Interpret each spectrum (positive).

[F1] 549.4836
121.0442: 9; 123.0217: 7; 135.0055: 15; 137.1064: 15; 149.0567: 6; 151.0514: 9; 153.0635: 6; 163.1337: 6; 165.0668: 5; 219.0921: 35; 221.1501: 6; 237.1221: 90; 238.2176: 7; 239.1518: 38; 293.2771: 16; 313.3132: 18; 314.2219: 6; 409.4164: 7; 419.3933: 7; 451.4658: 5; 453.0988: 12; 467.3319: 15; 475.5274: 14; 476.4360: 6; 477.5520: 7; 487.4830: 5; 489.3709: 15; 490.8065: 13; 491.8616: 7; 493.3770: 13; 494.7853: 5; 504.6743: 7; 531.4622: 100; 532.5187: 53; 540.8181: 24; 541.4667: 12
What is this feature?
Composition C35H65O4+; not identified further. This scan alone may not settle the call. Retention 43.7 min.

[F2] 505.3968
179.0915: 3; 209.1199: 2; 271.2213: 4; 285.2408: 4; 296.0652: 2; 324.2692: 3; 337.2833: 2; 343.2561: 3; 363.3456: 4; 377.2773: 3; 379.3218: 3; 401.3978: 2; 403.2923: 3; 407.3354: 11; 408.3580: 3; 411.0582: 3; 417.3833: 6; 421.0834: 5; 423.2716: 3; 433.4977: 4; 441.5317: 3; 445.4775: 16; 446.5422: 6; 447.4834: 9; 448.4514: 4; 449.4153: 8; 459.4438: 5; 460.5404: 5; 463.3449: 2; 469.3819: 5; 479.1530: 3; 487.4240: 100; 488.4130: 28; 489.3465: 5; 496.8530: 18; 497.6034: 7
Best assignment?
Tentative composition C30H53N2O4+. This scan alone may not settle the call. Retention 43.8 min.

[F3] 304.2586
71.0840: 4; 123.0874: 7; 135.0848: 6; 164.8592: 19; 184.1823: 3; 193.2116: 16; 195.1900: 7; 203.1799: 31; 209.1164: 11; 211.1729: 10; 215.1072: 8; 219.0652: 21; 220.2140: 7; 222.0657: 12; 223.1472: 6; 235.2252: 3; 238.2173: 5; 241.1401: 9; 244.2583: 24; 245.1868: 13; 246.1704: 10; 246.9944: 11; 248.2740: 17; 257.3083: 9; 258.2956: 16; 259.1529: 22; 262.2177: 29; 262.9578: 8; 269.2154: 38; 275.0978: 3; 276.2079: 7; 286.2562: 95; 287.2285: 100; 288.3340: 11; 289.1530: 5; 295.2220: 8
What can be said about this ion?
Composition C18H35NNaO+; not identified further. Another ion of the same compound would help confirm this. Much of the strong signal is not assigned to this ion. Retention 43.8 min.

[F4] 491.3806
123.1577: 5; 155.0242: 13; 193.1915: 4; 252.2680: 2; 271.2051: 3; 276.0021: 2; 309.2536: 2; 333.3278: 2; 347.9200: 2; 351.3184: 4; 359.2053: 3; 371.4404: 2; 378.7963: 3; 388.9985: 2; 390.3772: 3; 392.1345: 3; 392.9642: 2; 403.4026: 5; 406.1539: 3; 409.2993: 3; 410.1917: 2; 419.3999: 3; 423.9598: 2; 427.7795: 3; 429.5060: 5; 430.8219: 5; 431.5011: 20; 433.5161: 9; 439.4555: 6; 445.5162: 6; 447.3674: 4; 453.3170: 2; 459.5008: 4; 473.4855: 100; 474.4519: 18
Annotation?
Tentative composition C29H51N2O4+. This scan alone may not settle the call. Retention 43.9 min.

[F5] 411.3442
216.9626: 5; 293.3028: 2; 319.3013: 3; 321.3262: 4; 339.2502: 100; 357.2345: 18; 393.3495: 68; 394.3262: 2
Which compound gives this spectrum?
Tentative composition C25H47O4+. This scan alone may not settle the call. Retention 43.9 min.

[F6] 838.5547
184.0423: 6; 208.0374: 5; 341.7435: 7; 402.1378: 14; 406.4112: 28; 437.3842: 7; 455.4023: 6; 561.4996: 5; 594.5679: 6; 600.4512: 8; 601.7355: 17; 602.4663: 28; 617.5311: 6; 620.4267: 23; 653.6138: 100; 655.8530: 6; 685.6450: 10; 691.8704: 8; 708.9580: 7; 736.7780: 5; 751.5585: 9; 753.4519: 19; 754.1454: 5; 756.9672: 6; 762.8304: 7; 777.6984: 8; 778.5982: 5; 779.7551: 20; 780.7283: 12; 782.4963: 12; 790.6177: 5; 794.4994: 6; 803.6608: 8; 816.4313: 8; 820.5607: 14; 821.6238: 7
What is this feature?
Tentative composition C46H81NO10P+. This scan alone may not settle the call. Retention 44.0 min.

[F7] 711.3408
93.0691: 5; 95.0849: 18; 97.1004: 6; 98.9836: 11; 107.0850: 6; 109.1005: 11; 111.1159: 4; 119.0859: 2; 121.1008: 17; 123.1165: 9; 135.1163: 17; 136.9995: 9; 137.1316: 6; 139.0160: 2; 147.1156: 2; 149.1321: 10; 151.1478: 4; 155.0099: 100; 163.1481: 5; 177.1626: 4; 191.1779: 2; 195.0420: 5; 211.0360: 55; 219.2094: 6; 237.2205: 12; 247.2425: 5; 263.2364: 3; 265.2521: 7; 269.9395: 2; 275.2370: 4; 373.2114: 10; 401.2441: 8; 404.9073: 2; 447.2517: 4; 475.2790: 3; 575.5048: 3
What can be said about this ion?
Fragments with one fitting formula: 163.1481 C12H19+, 149.1321 C11H17+, 137.1316 C10H17+, 135.1163 C10H15+, 123.1165 C9H15+, 121.1008 C9H13+, 109.1005 C8H13+, 107.0850 C8H11+, 97.1004 C7H13+, 95.0849 C7H11+. No confident formula. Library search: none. Retention 44.0 min.

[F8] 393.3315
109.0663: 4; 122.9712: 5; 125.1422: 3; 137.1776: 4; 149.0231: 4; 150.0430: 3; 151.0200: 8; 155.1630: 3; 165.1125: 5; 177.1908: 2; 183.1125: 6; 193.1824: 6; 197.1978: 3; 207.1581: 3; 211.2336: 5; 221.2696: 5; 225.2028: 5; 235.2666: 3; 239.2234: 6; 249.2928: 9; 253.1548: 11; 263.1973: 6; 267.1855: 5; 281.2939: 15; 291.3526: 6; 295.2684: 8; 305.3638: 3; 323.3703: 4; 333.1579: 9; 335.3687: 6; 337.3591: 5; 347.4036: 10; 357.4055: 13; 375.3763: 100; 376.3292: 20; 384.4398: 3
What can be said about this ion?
Tentative composition C25H45O3+. This scan alone may not settle the call. Much of the strong signal is not assigned to this ion. Retention 44.1 min.

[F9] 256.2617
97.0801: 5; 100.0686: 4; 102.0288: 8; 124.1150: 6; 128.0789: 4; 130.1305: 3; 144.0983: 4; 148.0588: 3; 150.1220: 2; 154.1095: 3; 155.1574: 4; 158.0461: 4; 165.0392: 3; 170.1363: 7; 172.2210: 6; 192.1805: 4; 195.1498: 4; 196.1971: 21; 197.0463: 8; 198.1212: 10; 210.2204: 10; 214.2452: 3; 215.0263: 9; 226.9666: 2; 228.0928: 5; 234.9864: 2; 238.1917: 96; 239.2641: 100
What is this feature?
Tentative composition C16H34NO+. Much of the strong signal is not assigned to this ion. Retention 44.1 min.

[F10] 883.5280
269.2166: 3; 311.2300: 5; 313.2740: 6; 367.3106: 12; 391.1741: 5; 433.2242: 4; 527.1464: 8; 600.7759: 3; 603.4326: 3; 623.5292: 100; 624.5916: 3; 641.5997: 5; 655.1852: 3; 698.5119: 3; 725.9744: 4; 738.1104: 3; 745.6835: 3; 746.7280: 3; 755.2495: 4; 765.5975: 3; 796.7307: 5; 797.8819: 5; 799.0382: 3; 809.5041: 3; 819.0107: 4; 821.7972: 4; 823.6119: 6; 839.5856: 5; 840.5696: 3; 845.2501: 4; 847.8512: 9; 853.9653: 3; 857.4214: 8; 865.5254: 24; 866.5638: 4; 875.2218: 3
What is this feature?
Tentatively the lipid PI 38:6 (C47H79O13P, [M+H]+). Another ion of the same compound would help confirm this. Retention 44.2 min.
Assigned peaks: 391.1741 C21H27O7+

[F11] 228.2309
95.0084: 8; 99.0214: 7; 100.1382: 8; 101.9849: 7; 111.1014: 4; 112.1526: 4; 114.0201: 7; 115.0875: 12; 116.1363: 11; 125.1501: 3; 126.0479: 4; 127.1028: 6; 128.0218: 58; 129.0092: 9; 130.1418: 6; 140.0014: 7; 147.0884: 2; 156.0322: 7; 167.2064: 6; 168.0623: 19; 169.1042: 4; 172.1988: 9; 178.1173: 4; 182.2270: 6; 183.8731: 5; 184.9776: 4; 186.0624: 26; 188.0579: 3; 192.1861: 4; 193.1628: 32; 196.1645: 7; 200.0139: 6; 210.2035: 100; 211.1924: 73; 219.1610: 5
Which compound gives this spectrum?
Tentative composition C14H30NO+. This scan alone may not settle the call. Much of the strong signal is not assigned to this ion. Retention 44.3 min.

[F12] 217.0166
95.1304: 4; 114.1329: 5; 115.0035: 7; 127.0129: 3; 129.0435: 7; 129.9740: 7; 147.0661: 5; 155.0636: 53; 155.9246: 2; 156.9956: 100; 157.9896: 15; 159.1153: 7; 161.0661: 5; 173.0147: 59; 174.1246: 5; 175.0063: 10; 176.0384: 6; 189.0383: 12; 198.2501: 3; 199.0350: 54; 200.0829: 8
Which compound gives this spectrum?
Neutral losses: C2H4O2 to 156.9956. No confident formula. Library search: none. Retention 44.5 min.

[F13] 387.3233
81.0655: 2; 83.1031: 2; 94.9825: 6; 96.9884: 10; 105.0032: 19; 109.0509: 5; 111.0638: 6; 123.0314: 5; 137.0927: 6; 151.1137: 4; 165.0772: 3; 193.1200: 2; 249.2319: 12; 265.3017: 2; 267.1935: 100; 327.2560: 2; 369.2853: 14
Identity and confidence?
Composition C26H43O2+; not identified further. This scan alone may not settle the call. Much of the strong signal is not assigned to this ion. Retention 44.5 min.

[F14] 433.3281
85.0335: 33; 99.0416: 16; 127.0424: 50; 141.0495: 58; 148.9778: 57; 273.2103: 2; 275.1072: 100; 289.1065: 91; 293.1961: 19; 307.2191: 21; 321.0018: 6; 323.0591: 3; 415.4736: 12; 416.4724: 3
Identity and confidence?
Tentative composition C27H45O4+. This scan alone may not settle the call. Much of the strong signal is not assigned to this ion. Retention 44.6 min.

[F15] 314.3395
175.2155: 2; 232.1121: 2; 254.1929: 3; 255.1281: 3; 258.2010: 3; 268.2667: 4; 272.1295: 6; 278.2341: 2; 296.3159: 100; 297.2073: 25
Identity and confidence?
Tentative composition C20H44NO+. This scan alone may not settle the call. Retention 44.6 min.

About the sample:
Sample origin: Homo sapiens
MS platform: LTQ Orbitrap Velos
Preparation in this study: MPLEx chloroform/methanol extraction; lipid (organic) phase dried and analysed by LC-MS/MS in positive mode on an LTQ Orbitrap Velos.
Study design: Human Calu-3 2B4 lung cells were mock-treated or infected with MERS-CoV variants (icMERS, RFP-reporter, and deletion mutants delta16, delta35, delta4b) and sampled over a time course. Lipid extracts were analysed to study the host lipidome response to infection.
Sample metadata: treatment: MERS-CoV delta4b mutant infection; material: Calu-3 2B4 cells; time: 24 hours; method: lipidomics, positive mode
Dataset: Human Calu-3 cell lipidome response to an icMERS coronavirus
